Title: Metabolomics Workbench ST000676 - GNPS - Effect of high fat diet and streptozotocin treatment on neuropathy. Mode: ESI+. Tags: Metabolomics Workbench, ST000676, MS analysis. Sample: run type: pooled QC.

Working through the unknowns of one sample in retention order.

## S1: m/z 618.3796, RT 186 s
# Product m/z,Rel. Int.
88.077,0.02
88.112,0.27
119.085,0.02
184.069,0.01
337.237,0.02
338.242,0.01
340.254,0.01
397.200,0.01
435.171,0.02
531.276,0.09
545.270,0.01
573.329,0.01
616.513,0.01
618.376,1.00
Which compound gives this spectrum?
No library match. Formula: undetermined. Small ions: 88.112 C5H14N+, 88.077 C4H10NO+.

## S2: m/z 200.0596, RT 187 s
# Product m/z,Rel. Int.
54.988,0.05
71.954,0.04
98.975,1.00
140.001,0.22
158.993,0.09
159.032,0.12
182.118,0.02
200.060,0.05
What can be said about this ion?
Probably not a sample metabolite as such: calcium adduct ion, CaC7H14NO3+. Estimated probability 0.58.

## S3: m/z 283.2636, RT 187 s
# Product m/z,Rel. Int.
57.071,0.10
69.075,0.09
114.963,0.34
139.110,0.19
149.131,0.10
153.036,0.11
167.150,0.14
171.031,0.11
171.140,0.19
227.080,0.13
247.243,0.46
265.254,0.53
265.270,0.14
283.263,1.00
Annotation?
The ion is C18H35O2+. May be an in-source fragment.

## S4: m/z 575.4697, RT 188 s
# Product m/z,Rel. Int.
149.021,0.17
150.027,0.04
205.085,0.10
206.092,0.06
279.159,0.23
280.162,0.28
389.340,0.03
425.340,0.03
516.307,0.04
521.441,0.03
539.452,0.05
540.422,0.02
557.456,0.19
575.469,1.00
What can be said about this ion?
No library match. Formula: undetermined. Precursor loses H2O to 557.456.

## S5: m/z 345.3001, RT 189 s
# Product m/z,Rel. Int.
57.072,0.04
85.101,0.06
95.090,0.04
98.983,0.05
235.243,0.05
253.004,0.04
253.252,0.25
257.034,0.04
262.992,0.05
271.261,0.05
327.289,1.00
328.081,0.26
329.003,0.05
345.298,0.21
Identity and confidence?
The ion is C20H41O4+. This scan alone may not settle the call. Estimated probability 0.92.
Peak formulas, by exact mass: 345.298: C20H41O4+ precursor; 327.289: C20H39O3+ loss of H2O; 271.261: C17H35O2+ loss of C3H6O2; 253.252: C17H33O+ loss of C3H8O3; 235.243: C17H31+ loss of C3H10O4; 85.101: C6H13+

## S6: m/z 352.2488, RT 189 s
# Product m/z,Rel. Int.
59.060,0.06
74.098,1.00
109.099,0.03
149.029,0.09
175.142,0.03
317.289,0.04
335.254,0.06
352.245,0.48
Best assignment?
The ion is C20H34NO4+. This scan alone may not settle the call.

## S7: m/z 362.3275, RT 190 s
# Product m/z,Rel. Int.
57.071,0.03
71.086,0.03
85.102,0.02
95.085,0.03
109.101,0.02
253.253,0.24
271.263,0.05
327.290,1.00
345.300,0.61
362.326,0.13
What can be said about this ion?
Likely the lipid MG 17:0 (C20H40O4, [M+NH4]+). Estimated probability 0.83.
Peak formulas, by exact mass: 362.326: C20H44NO4+ precursor; 345.300: C20H41O4+ loss of NH3; 327.290: C20H39O3+ loss of H2O + NH3; 271.263: C17H35O2+ loss of C3H9NO2; 253.253: C17H33O+ loss of C3H11NO3

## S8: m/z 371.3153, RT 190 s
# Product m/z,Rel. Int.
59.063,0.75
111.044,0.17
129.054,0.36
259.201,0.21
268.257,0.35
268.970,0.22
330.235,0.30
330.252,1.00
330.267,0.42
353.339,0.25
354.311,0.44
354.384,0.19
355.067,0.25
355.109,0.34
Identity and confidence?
Tentative composition C22H43O4+. This scan alone may not settle the call.

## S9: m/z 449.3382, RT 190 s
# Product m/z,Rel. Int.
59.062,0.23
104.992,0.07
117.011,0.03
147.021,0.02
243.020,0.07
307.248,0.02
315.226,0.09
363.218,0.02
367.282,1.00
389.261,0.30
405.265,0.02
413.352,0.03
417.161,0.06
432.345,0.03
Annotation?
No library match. Ranked ion formulas (unconfirmed): C26H45N2O4+ (score 0.40, explains 42%).

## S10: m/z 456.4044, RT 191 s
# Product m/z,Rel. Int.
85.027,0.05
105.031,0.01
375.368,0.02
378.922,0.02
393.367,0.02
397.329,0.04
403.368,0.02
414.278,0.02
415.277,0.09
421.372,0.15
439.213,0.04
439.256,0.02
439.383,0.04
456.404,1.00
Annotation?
Tentative composition C27H54NO4+. This scan alone may not settle the call.

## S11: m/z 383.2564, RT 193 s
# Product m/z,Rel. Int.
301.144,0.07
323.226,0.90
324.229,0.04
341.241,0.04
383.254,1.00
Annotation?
The ion is C20H40KO4+. Another ion of the same compound would help confirm this.

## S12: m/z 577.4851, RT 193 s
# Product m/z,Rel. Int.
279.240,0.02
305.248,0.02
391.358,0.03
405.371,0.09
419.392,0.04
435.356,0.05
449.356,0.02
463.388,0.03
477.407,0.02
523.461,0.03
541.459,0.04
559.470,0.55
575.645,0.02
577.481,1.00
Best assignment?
Tentative composition C36H65O5+. Estimated probability 0.56.
Peak formulas, by exact mass: 577.481: C36H65O5+ precursor; 559.470: C36H63O4+ loss of H2O; 541.459: C36H61O3+ loss of 2 H2O; 405.371: C27H49O2+ loss of C9H16O3; 391.358: C26H47O2+ loss of C10H18O3

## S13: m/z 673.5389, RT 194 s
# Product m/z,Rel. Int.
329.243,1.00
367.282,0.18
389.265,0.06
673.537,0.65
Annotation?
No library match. Ranked ion formulas (unconfirmed): C37H73N2O8+ (score 0.21, explains 94%).

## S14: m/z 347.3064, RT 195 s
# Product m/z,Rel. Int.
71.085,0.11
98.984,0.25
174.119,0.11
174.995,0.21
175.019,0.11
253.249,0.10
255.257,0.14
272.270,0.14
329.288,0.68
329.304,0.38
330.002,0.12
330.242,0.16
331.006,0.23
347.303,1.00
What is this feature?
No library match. Formula: undetermined. Small ions: 71.085 C5H11+.

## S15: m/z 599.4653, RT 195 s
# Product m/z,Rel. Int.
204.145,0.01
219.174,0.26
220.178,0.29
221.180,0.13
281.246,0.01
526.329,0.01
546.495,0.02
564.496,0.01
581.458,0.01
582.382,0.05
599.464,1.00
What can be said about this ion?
Tentative composition C36H64NaO5+. Another ion of the same compound would help confirm this.

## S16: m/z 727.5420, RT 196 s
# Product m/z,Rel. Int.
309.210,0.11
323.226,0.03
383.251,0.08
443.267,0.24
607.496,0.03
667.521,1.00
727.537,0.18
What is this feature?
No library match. Ranked ion formulas (unconfirmed): C40H76N2O7P+ (score 0.15, explains 92%). Precursor loses C2H4O2 to 667.521.

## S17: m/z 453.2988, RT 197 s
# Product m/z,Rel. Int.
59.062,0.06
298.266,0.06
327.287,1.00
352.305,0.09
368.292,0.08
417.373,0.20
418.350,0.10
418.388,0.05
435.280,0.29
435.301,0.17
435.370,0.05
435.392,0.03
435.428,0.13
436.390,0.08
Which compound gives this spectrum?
Ion C22H46O7P+, likely [M+H]+ of C22H45O7P; structure open. This scan alone may not settle the call. Estimated probability 0.71.
Peak formulas, by exact mass: 327.287: C20H39O3+ loss of C2H7O4P

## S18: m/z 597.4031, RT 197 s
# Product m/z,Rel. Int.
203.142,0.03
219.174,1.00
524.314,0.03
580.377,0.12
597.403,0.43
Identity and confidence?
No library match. Ranked ion formulas (unconfirmed): C34H53N4O5+ (score 0.23, explains 100%). Precursor loses NH3 to 580.377.

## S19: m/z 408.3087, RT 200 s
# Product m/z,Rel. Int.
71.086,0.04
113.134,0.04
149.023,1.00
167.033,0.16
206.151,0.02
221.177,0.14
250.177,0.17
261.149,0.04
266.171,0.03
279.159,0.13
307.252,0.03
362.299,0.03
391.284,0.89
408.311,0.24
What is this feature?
Ion C24H42NO4+, likely [M+NH4]+ of C24H38O4; structure open. Estimated probability 0.87.
Possible structures for C24H38O4 [M+NH4]+ (probability): Bis(2-ethylhexyl) terephthalate, CCCCC(CC)COC(=O)c1ccc(C(=O)OCC(CC)CCCC)cc1, p=0.30; bis(2-ethylhexyl) benzene-1,3-dicarboxylate, CCCCC(CC)COC(=O)c1cccc(C(=O)OCC(CC)CCCC)c1, p=0.09; dioctyl benzene-1,4-dicarboxylate, CCCCCCCCOC(=O)c1ccc(C(=O)OCCCCCCCC)cc1, p=0.06; bis(6-methylheptyl) benzene-1,3-dicarboxylate, CC(C)CCCCCOC(=O)c1cccc(C(=O)OCCCCCC(C)C)c1, p=0.04; dioctyl benzene-1,3-dicarboxylate, CCCCCCCCOC(=O)c1cccc(C(=O)OCCCCCCCC)c1, p=0.04; none of these, p=0.47
Peak formulas, by exact mass: 408.311: C24H42NO4+ precursor; 391.284: C24H39O4+ loss of NH3; 279.159: C16H23O4+ loss of C8H19N; 221.177: C14H23NO+•; 167.033: C8H7O4+; 149.023: C8H5O3+; 113.134: C8H17+; 71.086: C5H11+

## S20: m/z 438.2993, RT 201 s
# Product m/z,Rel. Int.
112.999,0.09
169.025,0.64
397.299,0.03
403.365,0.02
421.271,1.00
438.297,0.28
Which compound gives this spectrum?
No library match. Ranked ion formulas (unconfirmed): C21H45NO6P+ (score 0.51, explains 77%); C26H41NNaO3+ (score 0.14, explains 83%). If C21H45NO6P+: fragment formulas: 421.271 C21H42O6P+, 169.025 C4H10O5P+, 112.999 CH6O4P+. Precursor loses NH3 to 421.271.

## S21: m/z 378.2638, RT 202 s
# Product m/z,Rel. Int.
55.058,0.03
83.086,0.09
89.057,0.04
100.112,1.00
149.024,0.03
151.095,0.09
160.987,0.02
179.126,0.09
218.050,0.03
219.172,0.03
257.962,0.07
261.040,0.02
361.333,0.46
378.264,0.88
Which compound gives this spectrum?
Tentative composition C22H36NO4+. Estimated probability 0.58.
Possible structures for C22H35NO4 [M+H]+ (probability): CCCCCCCCOC(=O)c1ccccc1C(=O)OCCN(CC)CC, p=0.16; none of these, p=0.84
Peak formulas, by exact mass: 378.264: C22H36NO4+ precursor; 179.126: C8H19O4+ loss of C14H17N; 100.112: C6H14N+; 83.086: C6H11+

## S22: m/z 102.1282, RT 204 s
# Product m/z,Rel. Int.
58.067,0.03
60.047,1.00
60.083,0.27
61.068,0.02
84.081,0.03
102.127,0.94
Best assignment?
Tentative composition C6H16N+.

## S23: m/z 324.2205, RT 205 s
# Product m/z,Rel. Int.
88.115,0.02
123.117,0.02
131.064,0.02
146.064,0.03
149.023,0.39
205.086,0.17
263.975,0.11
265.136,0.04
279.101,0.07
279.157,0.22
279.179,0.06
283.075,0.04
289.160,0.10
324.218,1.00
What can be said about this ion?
Tentative composition C18H30NO4+. This scan alone may not settle the call. Estimated probability 0.84.
Peak formulas, by exact mass: 324.218: C18H30NO4+ precursor; 279.157: C16H23O4+ loss of C2H7N; 149.023: C8H5O3+ loss of C10H25NO; 123.117: C9H15+

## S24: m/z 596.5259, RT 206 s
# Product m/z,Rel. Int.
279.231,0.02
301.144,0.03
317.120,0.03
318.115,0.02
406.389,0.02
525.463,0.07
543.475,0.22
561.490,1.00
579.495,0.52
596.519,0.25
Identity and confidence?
Tentative composition C36H70NO5+. Estimated probability 0.76.
Peak formulas, by exact mass: 596.519: C36H70NO5+ precursor; 579.495: C36H67O5+ loss of NH3; 561.490: C36H65O4+ loss of H2O + NH3; 543.475: C36H63O3+ loss of 2 H2O + NH3; 525.463: C36H61O2+ loss of H9NO3

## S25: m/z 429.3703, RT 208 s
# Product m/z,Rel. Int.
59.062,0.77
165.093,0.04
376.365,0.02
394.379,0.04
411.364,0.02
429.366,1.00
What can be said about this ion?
Tentative composition C24H49N2O4+. Another ion of the same compound would help confirm this.

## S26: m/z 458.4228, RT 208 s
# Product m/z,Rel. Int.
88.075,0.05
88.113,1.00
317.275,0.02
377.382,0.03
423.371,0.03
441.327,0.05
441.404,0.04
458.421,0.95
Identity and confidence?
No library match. Ranked ion formulas (unconfirmed): C27H56NO4+ (score 0.72, explains 50%). If C27H56NO4+: fragment formulas: 88.113 C5H14N+, 88.075 C4H10NO+.

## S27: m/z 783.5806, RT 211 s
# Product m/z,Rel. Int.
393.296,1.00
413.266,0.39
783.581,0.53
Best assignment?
Ion C46H80NaO8+, likely [M+Na]+ of C46H80O8; structure open. Estimated probability 0.83.
Peak formulas, by exact mass: 783.581: C46H80NaO8+ precursor; 393.296: C22H42NaO4+

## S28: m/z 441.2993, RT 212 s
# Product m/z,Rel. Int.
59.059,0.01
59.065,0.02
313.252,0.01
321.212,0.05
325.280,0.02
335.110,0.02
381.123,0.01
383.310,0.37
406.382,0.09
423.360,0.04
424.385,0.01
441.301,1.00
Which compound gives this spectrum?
Tentative composition C23H46KO5+. Another ion of the same compound would help confirm this.

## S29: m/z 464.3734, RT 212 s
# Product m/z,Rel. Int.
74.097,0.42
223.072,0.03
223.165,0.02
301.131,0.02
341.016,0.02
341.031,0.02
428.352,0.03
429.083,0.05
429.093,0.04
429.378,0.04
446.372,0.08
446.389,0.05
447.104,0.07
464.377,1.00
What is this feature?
Tentative composition C28H50NO4+. This scan alone may not settle the call. Estimated probability 0.78.
Peak formulas, by exact mass: 464.377: C28H50NO4+ precursor; 428.352: C28H46NO2+ loss of 2 H2O; 74.097: C4H12N+
